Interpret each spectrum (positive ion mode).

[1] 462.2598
vs (over 70%): 120.0808 [C8H10N+]	303.1703 [C17H23N2O3+]
s (30 to 70%): 259.1806 [C16H23N2O+]
m (10 to 30%): 190.0862 [C11H12NO2+]	112.1121 [C7H14N+]
w (up to 10%): 304.1740	146.0963 [C10H12N+]	156.1021 [C8H14NO2+]	123.0805 [C8H11O+]	331.1656 [C18H23N2O4+]
Call: Likely formula C24H35N3O6 ([M+H]+, ion C24H36N3O6+). Class: Carboxylic acids and derivatives. RT = 5.0 min

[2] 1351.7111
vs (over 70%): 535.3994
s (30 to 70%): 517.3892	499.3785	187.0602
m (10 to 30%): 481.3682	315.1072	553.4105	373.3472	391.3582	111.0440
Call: Low-mass fragments fit 111.0440 C6H7O2+. No formula scored well. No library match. RT = 5.4 min

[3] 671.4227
vs (over 70%): 257.2224 [C14H29N2O2+]	513.3284 [C25H45N4O7+]	259.2018 [C13H27N2O3+]
s (30 to 70%): 653.4117 [C33H57N4O9+ (H2O lost)]	367.2232 [C19H31N2O5+]
m (10 to 30%): 369.2020 [C18H29N2O6+]	514.3315	322.1762 [C16H24N3O4+]	119.1180 [C5H15N2O+]	485.3326
Call: Best ion formula, uncertain: C33H59N4O10+. RT = 5.5 min

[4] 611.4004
vs (over 70%): 513.3287 [C25H45N4O7+ (C6H10O lost)]	499.3127 [C24H43N4O7+]
s (30 to 70%): 611.4022 [C31H55N4O8+ (precursor)]	322.1763 [C16H24N3O4+]	340.1868 [C16H26N3O5+]
m (10 to 30%): 514.3327	485.2968 [C23H41N4O7+]	500.3152	487.3124 [C23H43N4O7+]	203.0814 [C11H11N2O2+]
Call: Best ion formula, uncertain: C31H55N4O8+. This ion alone may not settle the call. RT = 6.6 min

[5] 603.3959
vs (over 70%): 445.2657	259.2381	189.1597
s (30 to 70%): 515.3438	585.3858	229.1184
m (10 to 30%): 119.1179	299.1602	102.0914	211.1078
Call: Precursor loses H2O to 585.3858. Tentative formulas, best first: C29H55N4O9+ (score 0.55, explains 93%). Top candidate: [M+H]+ of C29H54N4O9. Under C29H55N4O9+: main product ions: 585.3858 C29H53N4O8+, 515.3438 C25H47N4O7+, 445.2657 C20H37N4O7+, 299.1602 C14H23N2O5+, 259.2381 C14H31N2O2+, 229.1184 C10H17N2O4+, 211.1078 C10H15N2O3+, 189.1597 C9H21N2O2+, 119.1179 C5H15N2O+, 102.0914 C5H12NO+. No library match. RT = 5.7 min

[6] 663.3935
vs (over 70%): 407.1788	435.2100
s (30 to 70%): 663.3937 [C32H56N4NaO9+ (precursor)]	421.1943
m (10 to 30%): 436.2137	408.1822
w (up to 10%): 251.1730 [C12H24N2NaO2+]	363.2250	279.2043 [C14H28N2NaO2+]	335.1942
Call: Likely formula C32H56N4O9 ([M+Na]+, ion C32H56N4NaO9+). Class: Fatty Acyls. This ion alone may not settle the call. RT = 6.5 min

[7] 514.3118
vs (over 70%): 257.2224 [C14H29N2O2+]
s (30 to 70%): 341.2436 [C18H33N2O4+]	367.2229 [C19H31N2O5+]	413.2283 [C20H33N2O7+]
m (10 to 30%): 257.1132 [C11H17N2O5+]	194.0811 [C10H12NO3+]	229.1183 [C10H17N2O4+]	385.2332 [C19H33N2O6+]	168.1019 [C9H14NO2+]	111.1168 [C8H15+]
Call: Best ion formula, uncertain: C25H44N3O8+. RT = 5.2 min

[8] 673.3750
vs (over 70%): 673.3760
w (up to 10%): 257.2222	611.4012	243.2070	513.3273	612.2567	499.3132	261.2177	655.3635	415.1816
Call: Precursor loses H2O to 655.3635. No formula scored well. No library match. RT = 6.2 min

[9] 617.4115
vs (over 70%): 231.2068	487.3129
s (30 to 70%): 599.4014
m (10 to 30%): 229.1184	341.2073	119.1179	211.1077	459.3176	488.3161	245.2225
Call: Precursor loses H2O to 599.4014. Tentative formulas, best first: C30H57N4O9+ (score 0.57, explains 89%). Top candidate: [M+H]+ of C30H56N4O9. Under C30H57N4O9+: fragment formulas: 599.4014 C30H55N4O8+, 487.3129 C23H43N4O7+, 459.3176 C22H43N4O6+, 341.2073 C17H29N2O5+, 245.2225 C13H29N2O2+, 231.2068 C12H27N2O2+, 229.1184 C10H17N2O4+, 211.1077 C10H15N2O3+, 119.1179 C5H15N2O+. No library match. RT = 6.0 min

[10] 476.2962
vs (over 70%): 318.1660 [C13H24N3O6+]
s (30 to 70%): 259.2379 [C14H31N2O2+]	275.1237 [C11H19N2O6+]	458.2857 [C22H40N3O7+ (H2O lost)]
m (10 to 30%): 229.1184 [C10H17N2O4+]	119.1179 [C5H15N2O+]	290.1714 [C12H24N3O5+]	102.0914 [C5H12NO+]	211.1076 [C10H15N2O3+]	282.1449
Call: Best ion formula, uncertain: C22H42N3O8+. This ion alone may not settle the call. RT = 4.9 min

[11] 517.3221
vs (over 70%): 259.1290 [C11H19N2O5+]
s (30 to 70%): 259.2382 [C14H31N2O2+]	243.2068 [C13H27N2O2+]	499.3123 [C24H43N4O7+ (H2O lost)]	499.3491
m (10 to 30%): 103.1230 [C5H15N2+]	119.1179 [C5H15N2O+]	102.0914 [C5H12NO+]	517.3227 [C24H45N4O8+ (precursor)]	275.1237 [C11H19N2O6+]
Call: Best ion formula, uncertain: C24H45N4O8+. This scan alone may not settle the call. RT = 4.5 min

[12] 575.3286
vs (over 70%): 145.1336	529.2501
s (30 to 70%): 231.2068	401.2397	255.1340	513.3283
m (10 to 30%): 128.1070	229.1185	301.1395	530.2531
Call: Low-mass fragments fit 145.1336 C7H17N2O+, 128.1070 C7H14NO+. No formula scored well. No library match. RT = 4.5 min

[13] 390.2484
vs (over 70%): 355.2633
s (30 to 70%): 149.0233 [C8H5O3+]	373.2738
m (10 to 30%): 123.0804 [C8H11O+]	101.0597 [C5H9O2+]	113.0596 [C6H9O2+]	159.1170 [C12H15+]	169.0860 [C9H13O3+]	337.2529	115.0755 [C6H11O2+]
Call: Likely formula C19H32O7 ([M+NH4]+, ion C19H36NO7+). This scan alone may not settle the call. RT = 6.1 min

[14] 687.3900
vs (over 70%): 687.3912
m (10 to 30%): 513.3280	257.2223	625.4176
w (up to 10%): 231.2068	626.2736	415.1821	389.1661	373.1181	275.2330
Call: No formula scored well. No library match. RT = 6.5 min

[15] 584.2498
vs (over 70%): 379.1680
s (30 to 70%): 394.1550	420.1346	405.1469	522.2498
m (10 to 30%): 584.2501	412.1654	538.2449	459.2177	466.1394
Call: Precursor loses CH2O2 to 538.2449. No formula scored well. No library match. RT = 4.4 min

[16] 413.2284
vs (over 70%): 257.1133 [C11H17N2O5+]	194.0811 [C10H12NO3+]
s (30 to 70%): 111.1168 [C8H15+]	176.0706 [C10H10NO2+]	413.2286 [C20H33N2O7+ (precursor)]	221.0920 [C11H13N2O3+]	275.1237 [C11H19N2O6+]
m (10 to 30%): 239.1028 [C11H15N2O4+]	121.1012 [C9H13+]	203.0813 [C11H11N2O2+]
Call: Likely formula C20H32N2O7 ([M+H]+, ion C20H33N2O7+). RT = 5.5 min

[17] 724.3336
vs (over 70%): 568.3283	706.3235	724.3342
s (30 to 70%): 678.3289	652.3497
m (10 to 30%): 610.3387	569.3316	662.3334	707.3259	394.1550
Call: Precursor loses H2O to 706.3235, CH2O2 to 678.3289. No formula scored well. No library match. RT = 6.0 min

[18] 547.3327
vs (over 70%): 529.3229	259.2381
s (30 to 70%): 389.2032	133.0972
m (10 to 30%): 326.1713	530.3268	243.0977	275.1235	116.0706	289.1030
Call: Precursor loses H2O to 529.3229. Low-mass fragments fit 133.0972 C5H13N2O2+, 116.0706 C5H10NO2+. Tentative formulas, best first: C25H47N4O9+ (score 0.14, explains 91%). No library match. RT = 4.5 min

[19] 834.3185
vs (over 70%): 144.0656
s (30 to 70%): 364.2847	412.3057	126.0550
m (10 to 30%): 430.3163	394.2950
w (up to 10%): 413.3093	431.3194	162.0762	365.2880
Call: Low-mass fragments fit 144.0656 C6H10NO3+, 126.0550 C6H8NO2+. No formula scored well. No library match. RT = 6.4 min

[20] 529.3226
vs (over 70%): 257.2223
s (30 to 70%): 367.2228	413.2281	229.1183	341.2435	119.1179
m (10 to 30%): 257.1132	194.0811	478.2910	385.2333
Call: Low-mass fragments fit 119.1179 C5H15N2O+. Tentative formulas, best first: C25H45N4O8+ (score 0.13, explains 100%); C27H50N2O4PS+ (score 0.09, explains 100%). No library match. RT = 5.1 min

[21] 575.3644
vs (over 70%): 161.1285 [C7H17N2O2+]
s (30 to 70%): 417.2343 [C18H33N4O7+]	259.2379 [C14H31N2O2+]	557.3547 [C27H49N4O8+ (H2O lost)]
m (10 to 30%): 229.1184 [C10H17N2O4+]	275.1239 [C11H19N2O6+]	271.1288 [C12H19N2O5+]	211.1078 [C10H15N2O3+]	369.2392 [C19H33N2O5+]	119.1180 [C5H15N2O+]
Call: Best ion formula, uncertain: C27H51N4O9+. RT = 5.2 min

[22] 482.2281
vs (over 70%): 120.0808 [C8H10N+]
s (30 to 70%): 337.1547 [C20H21N2O3+]
m (10 to 30%): 293.1648 [C19H21N2O+]	146.0965 [C10H12N+]	190.0862 [C11H12NO2+]
w (up to 10%): 121.0841	115.0755 [C6H11O2+]	144.0808 [C10H10N+]	338.1584	291.1703 [C16H23N2O3+]
Call: Likely formula C26H31N3O6 ([M+H]+, ion C26H32N3O6+). RT = 5.0 min

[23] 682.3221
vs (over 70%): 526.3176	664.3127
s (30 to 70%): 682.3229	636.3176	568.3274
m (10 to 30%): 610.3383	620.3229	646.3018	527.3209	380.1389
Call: Precursor loses H2O to 664.3127, 2 H2O to 646.3018, CH2O2 to 636.3176. Tentative formulas, best first: C38H47ClF2N3O4+ (score 0.50, explains 94%). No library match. RT = 6.8 min

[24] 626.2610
vs (over 70%): 470.2552 [C28H32N5O2+]	608.2504 [C34H34N5O6+ (H2O lost)]
s (30 to 70%): 580.2556 [C33H34N5O5+ (CH2O2 lost)]	626.2612 [C34H36N5O7+ (precursor)]
m (10 to 30%): 554.2759 [C32H36N5O4+ (C2O3 lost)]	512.2656 [C30H34N5O3+]	564.2606 [C33H34N5O4+ (CH2O3 lost)]	590.2397 [C34H32N5O5+ (2 H2O lost)]	366.1236 [C23H16N3O2+]	609.2543
Call: Best ion formula, uncertain: C34H36N5O7+. RT = 5.2 min

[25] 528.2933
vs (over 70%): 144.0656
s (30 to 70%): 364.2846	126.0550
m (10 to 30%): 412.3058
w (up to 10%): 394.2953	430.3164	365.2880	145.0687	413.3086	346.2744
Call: Low-mass fragments fit 144.0656 C6H10NO3+, 126.0550 C6H8NO2+. No formula scored well. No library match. RT = 6.7 min

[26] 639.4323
vs (over 70%): 241.2274 [C14H29N2O+]	227.2119 [C13H27N2O+]	621.4224 [C33H57N4O7+ (H2O lost)]
s (30 to 70%): 337.2122 [C18H29N2O4+]	351.2281 [C19H31N2O4+]	465.3073 [C24H41N4O5+]	479.3233 [C25H43N4O5+]	257.2224 [C14H29N2O2+]	243.2069 [C13H27N2O2+]	324.1920 [C16H26N3O4+]
Call: Likely formula C33H58N4O8 ([M+H]+, ion C33H59N4O8+). RT = 6.8 min

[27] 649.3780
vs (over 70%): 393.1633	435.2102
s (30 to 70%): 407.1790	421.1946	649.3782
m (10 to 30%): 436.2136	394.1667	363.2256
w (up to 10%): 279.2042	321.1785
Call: Tentative formulas, best first: C31H54N4NaO9+ (score 0.08, explains 100%). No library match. RT = 6.1 min

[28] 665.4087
vs (over 70%): 409.1944	435.2100
m (10 to 30%): 665.4092 [C32H58N4NaO9+ (precursor)]	510.2850	648.2807	436.2134	410.1977	620.2858
w (up to 10%): 279.2043 [C14H28N2NaO2+]	363.2253
Call: Likely formula C32H58N4O9 ([M+Na]+, ion C32H58N4NaO9+). Class: Fatty Acyls. This ion alone may not settle the call. RT = 6.5 min

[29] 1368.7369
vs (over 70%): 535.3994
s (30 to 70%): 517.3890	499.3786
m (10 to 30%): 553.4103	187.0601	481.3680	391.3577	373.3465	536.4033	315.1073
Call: No formula scored well. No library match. RT = 5.4 min

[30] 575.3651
vs (over 70%): 189.1598 [C9H21N2O2+]	445.2658 [C20H37N4O7+]	231.2069 [C12H27N2O2+]
s (30 to 70%): 557.3547 [C27H49N4O8+ (H2O lost)]	487.3126 [C23H43N4O7+ (C4H8O2 lost)]	529.2496	229.1185 [C10H17N2O4+]
m (10 to 30%): 119.1179 [C5H15N2O+]	299.1603 [C14H23N2O5+]	341.2075 [C17H29N2O5+]
Call: Best ion formula, uncertain: C27H51N4O9+. RT = 4.8 min

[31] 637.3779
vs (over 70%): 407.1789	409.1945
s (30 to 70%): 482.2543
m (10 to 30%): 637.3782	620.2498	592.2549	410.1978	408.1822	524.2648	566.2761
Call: Likely formula C30H54N4O9 ([M+Na]+, ion C30H54N4NaO9+). This ion alone may not settle the call. RT = 5.7 min

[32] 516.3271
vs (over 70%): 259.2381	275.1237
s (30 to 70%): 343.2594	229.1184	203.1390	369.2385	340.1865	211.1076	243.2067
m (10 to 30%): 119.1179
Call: Low-mass fragments fit 119.1179 C5H15N2O+. Tentative formulas, best first: C25H46N3O8+ (score 0.09, explains 92%). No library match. RT = 5.3 min

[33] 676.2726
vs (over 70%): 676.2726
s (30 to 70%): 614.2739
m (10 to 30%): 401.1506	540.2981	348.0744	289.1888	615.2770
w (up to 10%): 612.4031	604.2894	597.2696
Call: No formula scored well. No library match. RT = 6.2 min

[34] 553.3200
vs (over 70%): 437.2258 [C20H34N2NaO7+]
s (30 to 70%): 553.3209 [C25H46N4NaO8+ (precursor)]	281.2201 [C14H30N2NaO2+]
m (10 to 30%): 295.0901 [C11H16N2NaO6+]	438.2292	365.2416 [C18H34N2NaO4+]
w (up to 10%): 323.2310 [C16H32N2NaO3+]	435.2102 [C20H32N2NaO7+]	395.2153	419.2163 [C20H32N2NaO6+]
Call: Likely formula C25H46N4O8 ([M+Na]+, ion C25H46N4NaO8+). This ion alone may not settle the call. RT = 5.2 min

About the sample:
Source: Pedobacter sp. CF074
Mass spectrometer: Q Exactive
Study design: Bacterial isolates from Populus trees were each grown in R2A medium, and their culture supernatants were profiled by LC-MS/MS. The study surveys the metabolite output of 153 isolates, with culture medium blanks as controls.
Sample: strain: Pedobacter sp. CF074; extract: methanol-water (1:1); medium: R2A; material: culture supernatant; method: C18 reverse phase, positive mode, Q Exactive
Study: Populus trees 153 microbial isolates
Tags: Populus tree, Plant-microbiome
Accession: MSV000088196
